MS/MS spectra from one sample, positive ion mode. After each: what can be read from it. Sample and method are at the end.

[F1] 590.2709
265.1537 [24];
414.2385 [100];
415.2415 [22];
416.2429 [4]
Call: Mass differences fit C6H8O6 to 414.2385. [M+H]+ of C29H39N3O10; a weak lead is Cc1cccc(C)c1NC(=O)CN1CCN(CC(O)COc2ccccc2OC2OC(C(=O)O)C(O)C(O)C2O)CC1 or something close to it. (p = 0.61). RT = 229 s.
Ranked candidates for C29H39N3O10 [M+H]+: Cc1cccc(C)c1NC(=O)CN1CCN(CC(O)COc2ccccc2OC2OC(C(=O)O)C(O)C(O)C2O)CC1, p=61% | Cc1cccc(C)c1NC(=O)CN1CCN(CC(COc2ccccc2O)OC2OC(C(=O)O)C(O)C(O)C2O)CC1 (in silico), p=3% | other, p=36%

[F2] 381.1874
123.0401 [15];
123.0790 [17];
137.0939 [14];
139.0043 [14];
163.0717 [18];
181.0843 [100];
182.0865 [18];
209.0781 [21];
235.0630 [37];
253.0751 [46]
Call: Ion formula probably C20H29O7+. This spectrum alone may not be enough to confirm it. Some main peaks are unassigned, so the spectrum may be mixed. RT = 309 s

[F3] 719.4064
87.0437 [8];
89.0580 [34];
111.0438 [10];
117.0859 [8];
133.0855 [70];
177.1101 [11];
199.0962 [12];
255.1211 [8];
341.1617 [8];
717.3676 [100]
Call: Small ions: 111.0438 C6H7O2+, 89.0580 C4H9O2+, 87.0437 C4H7O2+. No confident formula. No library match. RT = 242 s

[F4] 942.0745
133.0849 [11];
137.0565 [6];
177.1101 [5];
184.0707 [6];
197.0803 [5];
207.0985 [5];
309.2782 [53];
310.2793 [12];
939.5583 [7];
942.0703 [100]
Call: No confident formula. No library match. RT = 484 s

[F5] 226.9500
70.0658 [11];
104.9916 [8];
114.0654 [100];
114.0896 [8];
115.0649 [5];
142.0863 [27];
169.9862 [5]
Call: No confident formula. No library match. RT = 15 s

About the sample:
Study organism: Homo sapiens
Mass spectrometer: maXis
Study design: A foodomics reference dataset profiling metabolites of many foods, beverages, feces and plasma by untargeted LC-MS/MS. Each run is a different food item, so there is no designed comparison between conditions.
Extract: ethanol
Method: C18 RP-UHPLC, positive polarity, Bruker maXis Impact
Dataset: CIAO C18-LC-MS/MS Positive Polarity
